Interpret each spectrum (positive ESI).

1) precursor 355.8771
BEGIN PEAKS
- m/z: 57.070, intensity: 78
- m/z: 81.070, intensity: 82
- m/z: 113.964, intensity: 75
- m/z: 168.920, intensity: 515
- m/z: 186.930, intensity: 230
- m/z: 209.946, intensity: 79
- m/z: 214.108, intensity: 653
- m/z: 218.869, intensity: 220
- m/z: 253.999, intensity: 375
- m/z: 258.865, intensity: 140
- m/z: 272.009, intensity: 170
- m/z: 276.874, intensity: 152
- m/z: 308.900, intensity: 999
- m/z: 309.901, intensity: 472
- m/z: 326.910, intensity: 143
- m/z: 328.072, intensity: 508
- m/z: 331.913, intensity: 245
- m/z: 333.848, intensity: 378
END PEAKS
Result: Reads as inorganic or metal-containing ion. RT = 749 s

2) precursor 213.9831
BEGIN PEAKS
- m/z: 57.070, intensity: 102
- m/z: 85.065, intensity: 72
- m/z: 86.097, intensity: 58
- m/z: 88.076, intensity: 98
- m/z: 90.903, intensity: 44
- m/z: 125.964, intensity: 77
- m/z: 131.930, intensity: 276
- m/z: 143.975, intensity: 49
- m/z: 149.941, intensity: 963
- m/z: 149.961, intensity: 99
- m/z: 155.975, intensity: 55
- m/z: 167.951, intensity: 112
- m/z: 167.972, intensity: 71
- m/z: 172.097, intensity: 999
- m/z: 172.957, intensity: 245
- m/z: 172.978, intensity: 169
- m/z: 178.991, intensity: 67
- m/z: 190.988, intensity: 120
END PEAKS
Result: Reads as inorganic or metal-containing ion. This scan alone may not settle the call. RT = 749 s

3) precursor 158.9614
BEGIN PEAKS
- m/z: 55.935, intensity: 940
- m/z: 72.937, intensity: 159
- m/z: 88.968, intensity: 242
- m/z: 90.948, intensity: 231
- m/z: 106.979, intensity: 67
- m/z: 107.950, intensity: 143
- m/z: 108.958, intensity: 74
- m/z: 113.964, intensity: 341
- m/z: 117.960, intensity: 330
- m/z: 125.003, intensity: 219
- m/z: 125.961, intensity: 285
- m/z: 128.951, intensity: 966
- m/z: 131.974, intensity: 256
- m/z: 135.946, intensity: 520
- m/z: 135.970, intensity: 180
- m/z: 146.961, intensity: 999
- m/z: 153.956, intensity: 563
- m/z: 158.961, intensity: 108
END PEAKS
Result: Reads as inorganic or metal-containing ion. RT = 750 s

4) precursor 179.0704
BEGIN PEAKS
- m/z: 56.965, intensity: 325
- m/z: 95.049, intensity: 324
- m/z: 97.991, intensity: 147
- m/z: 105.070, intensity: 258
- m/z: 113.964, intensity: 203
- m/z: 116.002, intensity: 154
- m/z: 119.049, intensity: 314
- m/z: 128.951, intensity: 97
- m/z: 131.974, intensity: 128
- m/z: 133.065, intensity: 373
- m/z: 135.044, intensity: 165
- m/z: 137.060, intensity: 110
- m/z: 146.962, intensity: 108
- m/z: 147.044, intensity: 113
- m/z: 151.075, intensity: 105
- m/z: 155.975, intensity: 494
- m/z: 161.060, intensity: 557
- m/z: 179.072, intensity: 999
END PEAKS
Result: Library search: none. Formula: undetermined. Precursor loses H2O to 161.060, CH2O2 to 133.065, C2H4O2 to 119.049, C2H2O3 to 105.070. By mass alone: 137.060 C8H9O2+, 105.070 C8H9+, 95.049 C6H7O+. RT = 750 s

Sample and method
Sample origin: Alternaria
Mass spectrometer: Q Exactive
Material: fungal culture extract
Method: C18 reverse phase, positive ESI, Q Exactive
Extract: ethyl acetate
Time: 3 weeks
Project: Chemical and Genetic Fungal Diversity
Repository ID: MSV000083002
